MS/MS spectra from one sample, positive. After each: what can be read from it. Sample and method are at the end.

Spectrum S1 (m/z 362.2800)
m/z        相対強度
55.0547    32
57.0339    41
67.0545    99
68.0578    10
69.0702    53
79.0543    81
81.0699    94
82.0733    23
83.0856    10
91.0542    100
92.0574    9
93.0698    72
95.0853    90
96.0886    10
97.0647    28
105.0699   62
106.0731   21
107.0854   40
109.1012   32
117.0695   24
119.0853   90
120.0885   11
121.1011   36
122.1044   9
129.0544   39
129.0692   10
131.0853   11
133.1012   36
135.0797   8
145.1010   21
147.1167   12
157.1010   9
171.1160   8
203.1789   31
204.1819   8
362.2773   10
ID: By mass alone: 157.1010 C12H13+, 147.1167 C11H15+, 145.1010 C11H13+, 133.1012 C10H13+, 131.0853 C10H11+, 129.0692 C10H9+, 129.0544 C6H9O3+, 121.1011 C9H13+, 119.0853 C9H11+, 117.0695 C9H9+, 109.1012 C8H13+, 107.0854 C8H11+, 105.0699 C8H9+, 97.0647 C6H9O+, 95.0853 C7H11+, 93.0698 C7H9+, 91.0542 C7H7+, 83.0856 C6H11+, 81.0699 C6H9+, 79.0543 C6H7+, 69.0702 C5H9+, 67.0545 C5H7+, 57.0339 C3H5O+, 55.0547 C4H7+. Commonly read as 91.0542 (benzyl or tropylium), though other structures fit. Candidate ion formulas, none certain: C21H36N3O2+, score 0.25. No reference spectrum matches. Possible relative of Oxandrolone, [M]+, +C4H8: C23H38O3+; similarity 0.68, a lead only. Elutes at 5.9 min.

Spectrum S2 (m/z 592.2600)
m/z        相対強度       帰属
67.0546    10         C5H7+
79.0543    16         C6H7+
81.0700    5          C6H9+
82.9073    4
86.0963    34         C5H12N+
91.0538    6          C7H7+
93.0699    5          C7H9+
95.0858    5          C7H11+
104.1068   100        C5H14NO+
105.1102   22
107.0853   5          C8H11+
120.9661   14
146.9816   60         C2H5NaO4P+
184.0732   18
195.0020   7          C3H9NaO6P+
207.9973   15         C3H8NNaO6P+
407.2555   7
409.2729   5          C27H37O3+
487.2191   8
505.2342   8          C27H38O7P+ (loss of CH6NNaO2)
532.2491   8
533.2603   10
ID: Tentatively the lipid LPS 22:6 (C28H44NO9P, [M+Na]+). Estimated probability 0.63. Elutes at 6.1 min.

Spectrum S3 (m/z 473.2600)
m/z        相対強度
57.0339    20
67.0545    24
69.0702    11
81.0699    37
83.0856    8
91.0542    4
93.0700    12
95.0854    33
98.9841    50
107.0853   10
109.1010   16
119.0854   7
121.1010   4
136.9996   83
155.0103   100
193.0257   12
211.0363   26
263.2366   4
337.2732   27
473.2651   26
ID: By mass alone: 119.0854 C9H11+, 109.1010 C8H13+, 107.0853 C8H11+, 95.0854 C7H11+, 93.0700 C7H9+, 83.0856 C6H11+, 81.0699 C6H9+, 69.0702 C5H9+, 67.0545 C5H7+, 57.0339 C3H5O+. Formula: undetermined. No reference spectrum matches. Elutes at 6.3 min.

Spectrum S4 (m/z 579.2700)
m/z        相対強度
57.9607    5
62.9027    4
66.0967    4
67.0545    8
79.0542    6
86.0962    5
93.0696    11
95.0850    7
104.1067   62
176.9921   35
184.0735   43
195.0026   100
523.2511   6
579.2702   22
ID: By mass alone: 104.1067 C5H14NO+, 95.0850 C7H11+, 93.0696 C7H9+, 79.0542 C6H7+, 67.0545 C5H7+. Commonly read as 104.1067 (choline), though other structures fit. Formula: undetermined. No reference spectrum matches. Elutes at 6.3 min.

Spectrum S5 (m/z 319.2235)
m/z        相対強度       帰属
121.1010   3          C9H13+
301.2131   68         C18H30NaO2+ (loss of H2O)
302.2143   4
319.2239   100        C18H32NaO3+ precursor
ID: C18H32NaO3+; most likely C18H32O3 as [M+Na]+. No structure assigned. Estimated probability 0.86. Elutes at 6.3 min.

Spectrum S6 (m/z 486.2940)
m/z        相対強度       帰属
57.0703    17         C4H9+
71.0858    10         C5H11+
81.0701    4          C6H9+
85.1013    6          C6H13+
98.9843    5
120.9662   6
145.9970   4          C2H6NNaO3P+
155.0104   16
176.9921   48         C3H7NaO5P+
265.3294   4
313.2726   77         C19H37O3+
314.2755   46
363.2818   4
378.8222   4
425.2437   10         C21H39NaO5P+ (loss of C2H7NO)
443.2525   100        C21H41NaO6P+ (loss of C2H5N)
444.2581   6
486.2946   8          C23H46NNaO6P+ precursor
ID: Probably LPE O-18:2, C23H46NO6P, as [M+Na]+. Estimated probability 0.84. Elutes at 6.5 min.

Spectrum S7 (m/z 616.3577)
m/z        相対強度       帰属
57.0702    6          C4H9+
71.0494    14         C4H7O+
71.0731    6
71.0857    5          C5H11+
86.0964    68         C5H12N+
99.0440    10         C5H7O2+
109.1009   4          C8H13+
146.9815   61         C2H5NaO4P+
411.3108   7          C24H43O5+
433.2919   100        C24H42NaO5+
434.2947   13
557.2845   35         C26H47NaO9P+ (loss of C3H9N)
558.2870   5
616.3554   8          C29H56NNaO9P+ precursor
ID: Tentatively the lipid PC 21:1;O (C29H56NO9P, [M+Na]+). Estimated probability 0.59. Elutes at 6.6 min.

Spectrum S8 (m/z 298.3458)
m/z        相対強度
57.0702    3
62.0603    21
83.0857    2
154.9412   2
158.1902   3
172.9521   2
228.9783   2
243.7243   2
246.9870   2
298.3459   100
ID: Tentative composition C20H44N+. A better scan would help confirm this. Elutes at 6.7 min.

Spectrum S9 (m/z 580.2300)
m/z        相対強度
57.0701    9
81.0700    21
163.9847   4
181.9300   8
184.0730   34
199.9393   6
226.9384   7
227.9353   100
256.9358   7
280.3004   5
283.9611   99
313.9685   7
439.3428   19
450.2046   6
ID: By mass alone: 81.0700 C6H9+, 57.0701 C4H9+. Formula: undetermined. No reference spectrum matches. Elutes at 6.9 min.

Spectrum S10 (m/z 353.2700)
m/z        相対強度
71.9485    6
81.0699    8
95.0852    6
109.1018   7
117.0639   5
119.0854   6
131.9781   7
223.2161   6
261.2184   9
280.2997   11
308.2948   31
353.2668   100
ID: By mass alone: 119.0854 C9H11+, 95.0852 C7H11+, 81.0699 C6H9+. Formula: undetermined. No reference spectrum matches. Elutes at 6.9 min.

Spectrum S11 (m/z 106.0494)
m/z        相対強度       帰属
56.9652    4
60.0447    100        C2H6NO+ (loss of CH2O2)
64.9275    20
79.0543    8
88.0393    10         C3H6NO2+ (loss of H2O)
ID: Likely SERINE, NC(CO)C(=O)O (C3H7NO3, [M+H]+). Likely class: Carboxylic acids and derivatives. A better scan would help confirm this. Estimated probability 0.82. Elutes at 6.9 min.
Chance of each structure for C3H7NO3 [M+H]+: SERINE, NC(CO)C(=O)O, p=82%; something else, p=18%

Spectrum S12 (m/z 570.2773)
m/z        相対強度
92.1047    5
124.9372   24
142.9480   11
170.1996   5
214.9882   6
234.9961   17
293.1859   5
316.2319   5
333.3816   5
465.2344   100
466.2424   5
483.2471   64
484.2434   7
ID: Candidate ion formulas, none certain: C28H41N3NaO8+, score 0.24. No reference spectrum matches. Elutes at 7.0 min.

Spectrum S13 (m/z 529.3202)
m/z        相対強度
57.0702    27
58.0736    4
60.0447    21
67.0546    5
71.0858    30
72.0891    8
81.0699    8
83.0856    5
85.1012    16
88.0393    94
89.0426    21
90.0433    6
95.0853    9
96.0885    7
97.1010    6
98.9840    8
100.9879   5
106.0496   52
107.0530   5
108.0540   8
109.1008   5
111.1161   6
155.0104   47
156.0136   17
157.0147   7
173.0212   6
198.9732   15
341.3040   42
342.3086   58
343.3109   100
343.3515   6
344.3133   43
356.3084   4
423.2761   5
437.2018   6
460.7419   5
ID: By mass alone: 111.1161 C8H15+, 106.0496 C3H8NO3+, 97.1010 C7H13+, 95.0853 C7H11+, 88.0393 C3H6NO2+, 85.1012 C6H13+, 83.0856 C6H11+, 81.0699 C6H9+, 71.0858 C5H11+, 67.0546 C5H7+, 60.0447 C2H6NO+, 57.0702 C4H9+. Formula: undetermined. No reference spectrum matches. Elutes at 7.0 min.

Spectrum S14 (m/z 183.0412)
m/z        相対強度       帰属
57.0338    9          C3H5O+
72.9372    4
86.0964    6
98.9841    100        H4O4P+ (loss of C5H8O)
100.9569   5
113.9635   6
118.9672   59
141.9832   23
150.9569   9
155.0102   70         C3H8O5P+ (loss of C2H4)
155.9747   10
177.9563   5
183.0412   8          C5H12O5P+ precursor
ID: C5H12O5P+; most likely C5H11O5P as [M+H]+. No structure assigned. Likely class: Organic phosphoric acids and derivatives. Estimated probability 0.85. Elutes at 7.0 min.
Chance of each structure for C5H11O5P [M+H]+: ethyl oxiran-2-ylmethyl hydrogen phosphate, CCOP(=O)(O)OCC1CO1, p=20%; CCOP1(=O)OCC(CO)O1 (in silico), p=9%; CCOP1(=O)OCC(O)CO1 (in silico), p=3%; something else, p=68%

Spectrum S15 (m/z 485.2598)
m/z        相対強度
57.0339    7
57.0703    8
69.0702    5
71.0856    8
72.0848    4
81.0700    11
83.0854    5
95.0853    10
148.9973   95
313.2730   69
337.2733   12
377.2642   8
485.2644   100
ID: By mass alone: 95.0853 C7H11+, 83.0854 C6H11+, 81.0700 C6H9+, 71.0856 C5H11+, 69.0702 C5H9+, 57.0703 C4H9+, 57.0339 C3H5O+. Formula: undetermined. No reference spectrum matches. Elutes at 7.1 min.

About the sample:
Species: Mus musculus
Mass spectrometer: Q Exactive
Preparation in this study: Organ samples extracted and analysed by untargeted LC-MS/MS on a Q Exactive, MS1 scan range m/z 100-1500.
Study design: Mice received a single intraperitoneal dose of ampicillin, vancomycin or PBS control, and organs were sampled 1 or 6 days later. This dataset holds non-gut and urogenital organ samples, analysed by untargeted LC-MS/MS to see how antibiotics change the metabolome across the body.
Material: lung
Sex: female
Project: ABX 3D Mouse Plates 22-28
